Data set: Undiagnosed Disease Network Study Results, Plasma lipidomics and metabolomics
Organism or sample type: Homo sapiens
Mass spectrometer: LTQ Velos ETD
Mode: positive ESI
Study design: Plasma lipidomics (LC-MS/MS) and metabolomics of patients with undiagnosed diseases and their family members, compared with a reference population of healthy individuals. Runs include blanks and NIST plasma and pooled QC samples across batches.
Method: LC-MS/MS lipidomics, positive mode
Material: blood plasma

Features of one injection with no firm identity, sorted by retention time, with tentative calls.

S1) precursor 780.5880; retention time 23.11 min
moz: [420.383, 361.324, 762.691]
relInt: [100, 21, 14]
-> Ion formula probably C45H83NO7P+. Class: Glycerophospholipids. A better scan would help confirm this. Confidence 0.85.

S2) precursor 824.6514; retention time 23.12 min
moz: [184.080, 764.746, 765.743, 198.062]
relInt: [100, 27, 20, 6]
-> Ion formula probably C48H91NO7P+.

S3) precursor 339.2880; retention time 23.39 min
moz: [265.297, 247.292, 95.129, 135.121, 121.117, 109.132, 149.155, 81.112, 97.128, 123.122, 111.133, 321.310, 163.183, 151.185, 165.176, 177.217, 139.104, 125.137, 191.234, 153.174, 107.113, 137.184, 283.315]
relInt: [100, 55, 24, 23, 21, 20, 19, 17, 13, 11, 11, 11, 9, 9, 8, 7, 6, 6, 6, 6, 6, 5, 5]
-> Ion formula C21H39O3+; adduct and structure open. A better scan would help confirm this. Much of the strong signal is not assigned to this ion.

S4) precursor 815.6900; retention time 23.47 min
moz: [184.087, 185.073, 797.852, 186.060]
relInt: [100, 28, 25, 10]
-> Ion formula probably C47H94N2O6P+. The selected precursor is its M+2 isotope peak.

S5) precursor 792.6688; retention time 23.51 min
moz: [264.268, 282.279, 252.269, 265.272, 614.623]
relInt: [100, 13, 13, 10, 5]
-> Likely the lipid HexCer 42:2;O2 (C48H91NO8, [M+H-H2O]+). Confidence 0.82.

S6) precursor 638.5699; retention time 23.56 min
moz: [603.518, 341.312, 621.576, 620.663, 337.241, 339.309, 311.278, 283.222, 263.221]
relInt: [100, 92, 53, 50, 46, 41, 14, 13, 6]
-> Ion formula probably C39H76NO5+. A better scan would help confirm this. Much of the strong signal is not assigned to this ion.

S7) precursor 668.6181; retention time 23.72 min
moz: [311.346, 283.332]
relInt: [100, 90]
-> Ion formula C41H82NO5+; adduct and structure open. A better scan would help confirm this. Much of the strong signal is not assigned to this ion.

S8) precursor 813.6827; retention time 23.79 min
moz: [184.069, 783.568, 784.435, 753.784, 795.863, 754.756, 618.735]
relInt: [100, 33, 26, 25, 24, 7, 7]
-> Ion formula C47H94N2O6P+; adduct and structure open.

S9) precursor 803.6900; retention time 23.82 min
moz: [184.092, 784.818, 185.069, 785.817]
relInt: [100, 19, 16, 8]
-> Ion formula probably C46H94N2O6P+. The selected precursor is its M+2 isotope peak.

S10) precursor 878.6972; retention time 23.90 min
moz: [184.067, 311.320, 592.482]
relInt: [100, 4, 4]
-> Ion formula probably C52H97NO7P+.

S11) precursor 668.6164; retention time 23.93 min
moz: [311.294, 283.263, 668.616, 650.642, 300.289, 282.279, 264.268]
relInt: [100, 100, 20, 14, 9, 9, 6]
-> Ion formula probably C41H82NO5+.

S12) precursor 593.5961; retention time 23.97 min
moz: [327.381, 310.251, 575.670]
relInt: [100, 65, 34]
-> Ion formula C38H77N2O2+; adduct and structure open. A better scan would help confirm this. Much of the strong signal is not assigned to this ion.

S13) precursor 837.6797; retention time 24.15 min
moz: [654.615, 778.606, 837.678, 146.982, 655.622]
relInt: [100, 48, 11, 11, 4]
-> Likely the lipid SM 42:1;O2 (C47H95N2O6P, [M+Na]+). Confidence 0.83.

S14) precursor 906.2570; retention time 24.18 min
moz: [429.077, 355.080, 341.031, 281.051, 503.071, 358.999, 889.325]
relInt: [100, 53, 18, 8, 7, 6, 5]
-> Likely siloxane background ion. A better scan would help confirm this. Confidence 0.93.

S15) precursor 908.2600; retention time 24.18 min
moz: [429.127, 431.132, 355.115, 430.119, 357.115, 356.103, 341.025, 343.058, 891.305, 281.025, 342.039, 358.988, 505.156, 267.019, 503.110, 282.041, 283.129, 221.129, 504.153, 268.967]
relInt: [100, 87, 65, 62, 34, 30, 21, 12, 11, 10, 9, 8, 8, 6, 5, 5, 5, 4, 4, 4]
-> Likely siloxane background ion. A better scan would help confirm this. Confidence 0.93.
